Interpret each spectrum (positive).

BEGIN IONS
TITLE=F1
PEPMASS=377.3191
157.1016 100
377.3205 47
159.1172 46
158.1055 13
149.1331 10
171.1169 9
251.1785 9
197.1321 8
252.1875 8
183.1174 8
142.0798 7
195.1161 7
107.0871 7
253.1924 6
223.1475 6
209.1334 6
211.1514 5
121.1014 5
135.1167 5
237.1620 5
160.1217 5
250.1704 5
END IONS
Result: Tentative composition C28H41+. Elutes at 8.1 min.
Fragment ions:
  377.3205 C28H41+ (precursor)
  209.1334 C16H17+
  197.1321 C15H17+
  183.1174 C14H15+
  171.1169 C13H15+
  159.1172 C12H15+
  157.1016 C12H13+
  149.1331 C11H17+
  135.1167 C10H15+
  121.1014 C9H13+

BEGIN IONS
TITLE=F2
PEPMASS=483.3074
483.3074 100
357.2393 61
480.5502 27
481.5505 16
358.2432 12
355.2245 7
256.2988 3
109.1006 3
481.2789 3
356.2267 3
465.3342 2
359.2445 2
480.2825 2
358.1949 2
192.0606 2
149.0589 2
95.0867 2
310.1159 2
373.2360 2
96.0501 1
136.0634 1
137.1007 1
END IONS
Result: C28H44NaO5+; most likely C28H44O5 as [M+Na]+. No structure assigned. Likely class: Prenol lipids. Elutes at 7.4 min.
Fragment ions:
  483.3074 C28H44NaO5+ (precursor)
  357.2393 C21H34NaO3+
  355.2245 C21H32NaO3+
  109.1006 C8H13+
Chance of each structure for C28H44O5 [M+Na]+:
  Chaxine D, CC(C)C(C)CCC(C)C1CCC2C(=CC(=O)OC3(C)CCC(O)CC3=O)C(=O)CCC21C (0.41)
  something else (0.59)

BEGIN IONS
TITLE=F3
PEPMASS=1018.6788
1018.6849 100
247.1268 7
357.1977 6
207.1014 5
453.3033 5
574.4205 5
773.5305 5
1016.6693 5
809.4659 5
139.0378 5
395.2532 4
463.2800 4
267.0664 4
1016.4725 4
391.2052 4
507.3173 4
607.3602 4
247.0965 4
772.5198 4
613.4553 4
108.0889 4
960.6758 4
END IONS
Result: Tentative composition C53H92N7O12+. Elutes at 7.5 min.
Fragment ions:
  1018.6849 C53H92N7O12+ (precursor)
  960.6758 C51H90N7O10+
  809.4659 C39H65N6O12+
  247.0965 C14H15O4+
  207.1014 C12H15O3+
  139.0378 C5H5N3O2+•

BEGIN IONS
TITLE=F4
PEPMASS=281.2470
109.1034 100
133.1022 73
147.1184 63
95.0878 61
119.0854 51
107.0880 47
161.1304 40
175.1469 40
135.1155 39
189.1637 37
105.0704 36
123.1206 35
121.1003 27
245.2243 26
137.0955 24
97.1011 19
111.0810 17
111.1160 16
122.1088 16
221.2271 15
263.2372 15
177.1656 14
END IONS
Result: The ion is C18H33O2+. A better scan would help confirm this. Some main peaks are unassigned, so the spectrum may be mixed. Elutes at 7.4 min.

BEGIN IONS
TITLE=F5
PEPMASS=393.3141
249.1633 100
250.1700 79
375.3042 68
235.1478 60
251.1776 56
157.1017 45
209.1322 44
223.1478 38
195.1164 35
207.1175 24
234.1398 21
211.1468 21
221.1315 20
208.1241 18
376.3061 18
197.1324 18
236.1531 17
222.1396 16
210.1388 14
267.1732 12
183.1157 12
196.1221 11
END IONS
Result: Tentative composition C28H41O+. Elutes at 7.9 min.
Fragment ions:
  375.3042 C28H39+
  249.1633 C19H21+
  235.1478 C18H19+
  234.1398 C18H18+•
  223.1478 C17H19+
  209.1322 C16H17+
  207.1175 C16H15+
  197.1324 C15H17+
  195.1164 C15H15+
  157.1017 C12H13+

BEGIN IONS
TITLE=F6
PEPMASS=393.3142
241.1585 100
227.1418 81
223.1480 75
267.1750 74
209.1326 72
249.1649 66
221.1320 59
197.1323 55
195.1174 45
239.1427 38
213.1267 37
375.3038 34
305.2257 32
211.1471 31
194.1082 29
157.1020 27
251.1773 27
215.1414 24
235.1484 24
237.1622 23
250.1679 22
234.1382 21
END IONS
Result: Tentative composition C28H41O+. Elutes at 7.6 min.
Fragment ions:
  375.3038 C28H39+
  305.2257 C23H29+
  267.1750 C19H23O+
  249.1649 C19H21+
  241.1585 C17H21O+
  239.1427 C17H19O+
  235.1484 C18H19+
  223.1480 C17H19+
  221.1320 C17H17+
  209.1326 C16H17+
  197.1323 C15H17+
  195.1174 C15H15+
  157.1020 C12H13+

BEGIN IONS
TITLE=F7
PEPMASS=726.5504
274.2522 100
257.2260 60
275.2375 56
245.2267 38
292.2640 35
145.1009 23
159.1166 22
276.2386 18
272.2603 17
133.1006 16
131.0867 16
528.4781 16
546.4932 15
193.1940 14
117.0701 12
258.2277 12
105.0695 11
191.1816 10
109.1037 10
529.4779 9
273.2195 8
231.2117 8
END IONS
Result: C41H76NO9+; most likely C41H75NO9 as [M+H]+. No structure assigned. Elutes at 8.0 min.
Fragment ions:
  529.4779 C39H61+
  528.4781 C35H62NO2+
  292.2640 C19H34NO+
  275.2375 C19H31O+
  272.2603 C16H34NO2+
  257.2260 C19H29+
  245.2267 C18H29+
  231.2117 C17H27+
  159.1166 C12H15+
  145.1009 C11H13+
  133.1006 C10H13+
  131.0867 C10H11+
  117.0701 C9H9+
  105.0695 C8H9+

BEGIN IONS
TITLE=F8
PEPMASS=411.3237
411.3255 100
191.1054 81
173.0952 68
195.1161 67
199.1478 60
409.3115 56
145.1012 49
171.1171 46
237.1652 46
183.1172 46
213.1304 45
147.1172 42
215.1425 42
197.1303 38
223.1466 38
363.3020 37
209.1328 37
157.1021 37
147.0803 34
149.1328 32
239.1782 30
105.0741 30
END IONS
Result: Tentative composition C28H43O2+. A better scan would help confirm this. Elutes at 8.0 min.

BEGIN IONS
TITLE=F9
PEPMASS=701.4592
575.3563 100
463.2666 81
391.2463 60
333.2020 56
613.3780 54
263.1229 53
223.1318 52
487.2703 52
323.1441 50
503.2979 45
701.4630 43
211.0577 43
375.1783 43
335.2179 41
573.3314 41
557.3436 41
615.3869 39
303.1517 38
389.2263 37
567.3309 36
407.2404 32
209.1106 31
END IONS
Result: Formula candidates: C43H59F2N4O2+ 0.20. Elutes at 7.8 min.

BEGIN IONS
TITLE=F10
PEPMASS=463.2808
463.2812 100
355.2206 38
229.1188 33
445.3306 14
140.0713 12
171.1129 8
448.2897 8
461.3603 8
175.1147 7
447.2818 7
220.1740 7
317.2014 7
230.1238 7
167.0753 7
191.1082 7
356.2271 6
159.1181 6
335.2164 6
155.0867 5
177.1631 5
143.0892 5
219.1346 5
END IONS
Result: Tentative composition C28H40NaO4+. A better scan would help confirm this. Elutes at 7.8 min.

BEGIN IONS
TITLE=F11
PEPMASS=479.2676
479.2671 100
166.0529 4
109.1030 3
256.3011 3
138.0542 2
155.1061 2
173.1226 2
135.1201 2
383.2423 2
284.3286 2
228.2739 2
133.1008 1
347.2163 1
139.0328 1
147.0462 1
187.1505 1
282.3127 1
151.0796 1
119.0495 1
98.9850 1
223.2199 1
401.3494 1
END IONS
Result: Tentative composition C28H41NaO3P+. Another ion of the same compound would help confirm this. Elutes at 8.0 min.

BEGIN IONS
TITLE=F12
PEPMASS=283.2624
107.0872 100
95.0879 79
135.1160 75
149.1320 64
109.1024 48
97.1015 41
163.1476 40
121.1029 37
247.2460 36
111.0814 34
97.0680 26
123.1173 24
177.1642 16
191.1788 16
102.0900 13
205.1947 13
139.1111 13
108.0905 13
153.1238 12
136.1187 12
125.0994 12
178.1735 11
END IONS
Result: Tentative composition C18H35O2+. A better scan would help confirm this. Some main peaks are unassigned, so the spectrum may be mixed. Elutes at 7.8 min.

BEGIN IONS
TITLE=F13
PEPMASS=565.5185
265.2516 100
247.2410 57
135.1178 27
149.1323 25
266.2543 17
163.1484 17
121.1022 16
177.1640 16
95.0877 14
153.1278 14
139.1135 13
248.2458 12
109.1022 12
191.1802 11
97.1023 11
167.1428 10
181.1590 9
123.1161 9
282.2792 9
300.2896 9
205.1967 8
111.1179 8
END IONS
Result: The ion is C36H69O4+. Elutes at 7.8 min.

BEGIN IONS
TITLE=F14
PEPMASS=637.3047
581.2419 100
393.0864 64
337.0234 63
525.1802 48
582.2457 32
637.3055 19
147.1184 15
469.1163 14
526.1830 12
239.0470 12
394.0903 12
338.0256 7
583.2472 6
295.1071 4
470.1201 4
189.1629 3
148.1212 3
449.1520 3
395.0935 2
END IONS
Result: Tentative composition C33H51O8P2+. Elutes at 7.5 min.
Fragment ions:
  637.3055 C33H51O8P2+ (precursor)
  581.2419 C29H43O8P2+
  525.1802 C25H35O8P2+
  393.0864 C15H23O8P2+
  337.0234 C11H15O8P2+
  239.0470 C11H12O4P+
Chance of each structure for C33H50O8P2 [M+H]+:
  CC(C)(C)c1ccc(OP2(=O)OCC3(CO2)COP(=O)(Oc2ccc(C(C)(C)C)cc2C(C)(C)C)OC3)c(C(C)(C)C)c1 (0.47)
  something else (0.53)

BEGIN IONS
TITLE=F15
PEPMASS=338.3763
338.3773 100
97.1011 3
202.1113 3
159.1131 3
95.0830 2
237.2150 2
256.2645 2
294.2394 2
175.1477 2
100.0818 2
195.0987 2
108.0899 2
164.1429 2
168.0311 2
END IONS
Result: Tentative composition C23H48N+. A better scan would help confirm this. Elutes at 7.5 min.

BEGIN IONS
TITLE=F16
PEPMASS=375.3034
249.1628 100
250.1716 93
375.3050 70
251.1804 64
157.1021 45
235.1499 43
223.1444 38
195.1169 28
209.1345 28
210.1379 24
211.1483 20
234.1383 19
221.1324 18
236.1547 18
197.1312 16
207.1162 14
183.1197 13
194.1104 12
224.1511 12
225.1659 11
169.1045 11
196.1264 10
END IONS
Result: The ion is C28H39+. A better scan would help confirm this. Elutes at 8.0 min.
Fragment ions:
  375.3050 C28H39+ (precursor)
  251.1804 C19H23+
  250.1716 C19H22+•
  235.1499 C18H19+
  221.1324 C17H17+
  211.1483 C16H19+
  195.1169 C15H15+
  194.1104 C15H14+•
  157.1021 C12H13+

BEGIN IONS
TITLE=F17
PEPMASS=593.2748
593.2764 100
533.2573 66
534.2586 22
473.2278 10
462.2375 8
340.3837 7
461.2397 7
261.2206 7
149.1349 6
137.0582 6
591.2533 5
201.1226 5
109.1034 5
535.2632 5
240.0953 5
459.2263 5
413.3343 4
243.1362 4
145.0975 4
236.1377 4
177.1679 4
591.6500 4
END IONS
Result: Tentative composition C32H42NaO9+. A better scan would help confirm this. Elutes at 7.7 min.
Fragment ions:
  593.2764 C32H42NaO9+ (precursor)
  533.2573 C32H37O7+
  462.2375 C27H35NaO5+•
  261.2206 C16H30NaO+
  243.1362 C14H20NaO2+
  137.0582 C6H10NaO2+

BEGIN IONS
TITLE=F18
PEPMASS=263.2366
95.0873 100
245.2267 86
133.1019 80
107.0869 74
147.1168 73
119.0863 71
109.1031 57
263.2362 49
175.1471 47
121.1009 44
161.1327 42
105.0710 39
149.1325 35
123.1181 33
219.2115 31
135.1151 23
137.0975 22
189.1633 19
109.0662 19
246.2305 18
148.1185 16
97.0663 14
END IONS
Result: The ion is C18H31O+. Likely class: Fatty Acyls. Elutes at 7.4 min.
Fragment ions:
  263.2362 C18H31O+ (precursor)
  245.2267 C18H29+
  219.2115 C16H27+
  189.1633 C14H21+
  161.1327 C12H17+
  149.1325 C11H17+
  147.1168 C11H15+
  137.0975 C9H13O+
  133.1019 C10H13+
  123.1181 C9H15+
  121.1009 C9H13+
  119.0863 C9H11+
  107.0869 C8H11+
  105.0710 C8H9+

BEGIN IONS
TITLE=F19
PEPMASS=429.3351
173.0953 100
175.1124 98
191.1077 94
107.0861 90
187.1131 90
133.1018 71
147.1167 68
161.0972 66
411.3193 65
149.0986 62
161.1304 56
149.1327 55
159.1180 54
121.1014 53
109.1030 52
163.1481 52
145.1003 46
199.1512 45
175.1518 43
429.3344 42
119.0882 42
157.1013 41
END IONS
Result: C28H45O3+; most likely C28H44O3 as [M+H]+. No structure assigned. Likely class: Steroids and steroid derivatives. Elutes at 7.9 min.
Fragment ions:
  429.3344 C28H45O3+ (precursor)
  191.1077 C12H15O2+
  187.1131 C13H15O+
  175.1124 C12H15O+
  163.1481 C12H19+
  161.0972 C11H13O+
  159.1180 C12H15+
  157.1013 C12H13+
  149.1327 C11H17+
  147.1167 C11H15+
  133.1018 C10H13+
  121.1014 C9H13+
  107.0861 C8H11+
Chance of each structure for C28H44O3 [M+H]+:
  Ergosterol peroxide, CC(C)C(C)C=CC(C)C1CCC2C1(C)CCC1C23C=CC2(CC(O)CCC12C)OO3 (0.30)
  CC(C)CC=CC(C)C1CCC2C1(C)CCC1C23C=CC2(CC(C)(O)CCC12C)OO3 (0.09)
  CC(C)C(C)C=CC(C)C1CCC2(C)C1CCC1C3(C)CCC(O)CC34C=CC12OO4 (0.04)
  something else (0.57)

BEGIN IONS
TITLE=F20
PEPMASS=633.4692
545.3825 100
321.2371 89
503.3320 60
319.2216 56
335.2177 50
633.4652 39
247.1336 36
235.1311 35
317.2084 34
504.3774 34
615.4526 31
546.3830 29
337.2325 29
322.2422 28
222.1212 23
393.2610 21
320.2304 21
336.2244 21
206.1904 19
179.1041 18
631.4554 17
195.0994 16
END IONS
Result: Tentative composition C36H66NaO7+. The call may need more than this one scan. Elutes at 8.1 min.

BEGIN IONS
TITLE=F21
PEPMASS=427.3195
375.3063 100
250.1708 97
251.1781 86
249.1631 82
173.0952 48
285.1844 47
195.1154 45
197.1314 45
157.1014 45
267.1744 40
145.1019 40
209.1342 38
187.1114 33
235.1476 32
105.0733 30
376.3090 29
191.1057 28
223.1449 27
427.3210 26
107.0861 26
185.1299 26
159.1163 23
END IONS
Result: The ion is C28H43O3+. A better scan would help confirm this. Elutes at 8.0 min.

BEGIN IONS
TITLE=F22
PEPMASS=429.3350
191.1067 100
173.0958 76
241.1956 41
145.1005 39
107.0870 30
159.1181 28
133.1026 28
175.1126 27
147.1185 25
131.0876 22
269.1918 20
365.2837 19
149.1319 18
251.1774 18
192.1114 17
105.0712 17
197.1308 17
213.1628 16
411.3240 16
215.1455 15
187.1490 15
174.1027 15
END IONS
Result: The ion is C28H45O3+. A better scan would help confirm this. Elutes at 7.4 min.

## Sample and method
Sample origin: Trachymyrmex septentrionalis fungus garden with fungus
Mass spectrometer: maXis
Material: fungus garden
Extract: dichloromethane-methanol 2:1
Strain: JKS1884
Method: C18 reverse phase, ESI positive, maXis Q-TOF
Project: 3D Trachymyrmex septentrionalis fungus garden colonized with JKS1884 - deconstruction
